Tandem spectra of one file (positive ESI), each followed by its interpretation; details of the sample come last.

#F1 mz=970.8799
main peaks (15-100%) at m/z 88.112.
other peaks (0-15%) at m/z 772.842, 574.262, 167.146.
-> Ion formula probably C62H116NO6+.

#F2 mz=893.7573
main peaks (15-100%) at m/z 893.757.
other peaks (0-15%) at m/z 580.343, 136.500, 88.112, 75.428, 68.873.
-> Ion formula C56H102NaO6+; adduct and structure open. Another ion of the same compound would help confirm this.

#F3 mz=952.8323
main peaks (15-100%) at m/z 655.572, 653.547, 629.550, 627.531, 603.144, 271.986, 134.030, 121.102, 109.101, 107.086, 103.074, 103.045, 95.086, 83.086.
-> Ion formula C61H110NO6+; adduct and structure open.

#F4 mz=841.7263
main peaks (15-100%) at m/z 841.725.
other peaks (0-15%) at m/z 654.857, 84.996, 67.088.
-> Ion formula C52H98NaO6+; adduct and structure open. Another ion of the same compound would help confirm this.

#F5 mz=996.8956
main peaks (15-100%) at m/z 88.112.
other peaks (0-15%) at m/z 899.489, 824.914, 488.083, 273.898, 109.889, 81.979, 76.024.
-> Ion formula probably C64H118NO6+.

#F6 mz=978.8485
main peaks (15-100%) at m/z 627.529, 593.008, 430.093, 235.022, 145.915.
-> Ion formula probably C63H112NO6+. Much of the strong signal is not assigned to this ion.

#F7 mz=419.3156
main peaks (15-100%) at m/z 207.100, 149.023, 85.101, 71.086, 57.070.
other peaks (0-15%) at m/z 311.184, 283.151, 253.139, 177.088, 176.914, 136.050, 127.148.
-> Formula candidates: C26H43O4+, score 0.84. Top candidate: [M+H]+ of C26H42O4. Assuming C26H43O4+: peaks explained: 149.023 C8H5O3+, 85.101 C6H13+, 71.086 C5H11+, 57.070 C4H9+. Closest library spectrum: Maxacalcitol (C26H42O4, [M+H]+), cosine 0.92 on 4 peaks; too weak to name it.

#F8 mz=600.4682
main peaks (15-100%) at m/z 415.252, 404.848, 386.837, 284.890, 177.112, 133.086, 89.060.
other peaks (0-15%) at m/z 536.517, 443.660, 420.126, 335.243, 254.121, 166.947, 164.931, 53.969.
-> [M+NH4]+ of C30H62O10; probably Polidocanol, CCCCCCCCCCCCOCCOCCOCCOCCOCCOCCOCCOCCOCCO or a near isomer.

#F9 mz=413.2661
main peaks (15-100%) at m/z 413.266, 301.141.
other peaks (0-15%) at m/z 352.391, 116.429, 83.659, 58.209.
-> Likely formula C24H38O4 ([M+Na]+, ion C24H38NaO4+). Likely class: Benzene and substituted derivatives. A better scan would help confirm this.
Candidates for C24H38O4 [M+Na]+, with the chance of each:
  Dioctyl Phthalate, CCCCCCCCOC(=O)c1ccccc1C(=O)OCCCCCCCC, p=28%
  Diisooctyl phthalate, CC(C)CCCCCOC(=O)c1ccccc1C(=O)OCCCCCC(C)C, p=9%
  none of these, p=63%
Peak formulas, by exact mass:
  413.266: C24H38NaO4+ precursor
  301.141: C16H22NaO4+

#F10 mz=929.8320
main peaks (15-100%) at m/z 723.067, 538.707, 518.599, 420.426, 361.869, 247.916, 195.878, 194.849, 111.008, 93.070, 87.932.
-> Ion formula probably C58H109N2O6+. Another ion of the same compound would help confirm this. Much of the strong signal is not assigned to this ion.

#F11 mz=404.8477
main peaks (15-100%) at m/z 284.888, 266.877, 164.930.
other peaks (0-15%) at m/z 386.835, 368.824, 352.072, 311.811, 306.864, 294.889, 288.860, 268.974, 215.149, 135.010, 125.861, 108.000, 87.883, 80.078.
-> Reads as inorganic or metal-containing ion.

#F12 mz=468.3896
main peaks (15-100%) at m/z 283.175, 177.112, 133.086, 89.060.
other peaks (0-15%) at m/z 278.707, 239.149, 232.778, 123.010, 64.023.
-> Likely formula C24H50O7 ([M+NH4]+, ion C24H54NO7+). Likely class: Organooxygen compounds.
Candidates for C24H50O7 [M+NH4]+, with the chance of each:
  Hexaethylene glycol monododecyl ether, CCCCCCCCCCCCOCCOCCOCCOCCOCCOCCO, p=38%
  CCCCCCCCCCC(C)OCCOCCOCCOCCOCCOCCO (in silico), p=5%
  none of these, p=57%
Peak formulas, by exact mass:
  283.175: C12H27O7+
  239.149: C10H23O6+

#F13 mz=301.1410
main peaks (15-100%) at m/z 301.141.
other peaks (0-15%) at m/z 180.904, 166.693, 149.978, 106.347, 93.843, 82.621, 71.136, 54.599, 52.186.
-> Ion formula C16H22NaO4+; adduct and structure open. Another ion of the same compound would help confirm this.

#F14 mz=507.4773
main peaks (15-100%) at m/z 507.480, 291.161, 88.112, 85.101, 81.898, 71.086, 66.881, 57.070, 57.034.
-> Small ions: 88.112 C5H14N+, 85.101 C6H13+, 71.086 C5H11+, 57.070 C4H9+, 57.034 C3H5O+. No confident formula. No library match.

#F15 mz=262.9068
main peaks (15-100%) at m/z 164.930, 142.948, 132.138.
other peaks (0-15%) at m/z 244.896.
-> Reads as inorganic or metal-containing ion.

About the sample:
Species: Homo sapiens
MS platform: Thermo Q Exactive Orbitrap
Strain: LNCaP AI
Extract: butanol-methanol (1:1)
Method: positive polarity, reversed-phase C18
Material: LNCaP AI cells
Sample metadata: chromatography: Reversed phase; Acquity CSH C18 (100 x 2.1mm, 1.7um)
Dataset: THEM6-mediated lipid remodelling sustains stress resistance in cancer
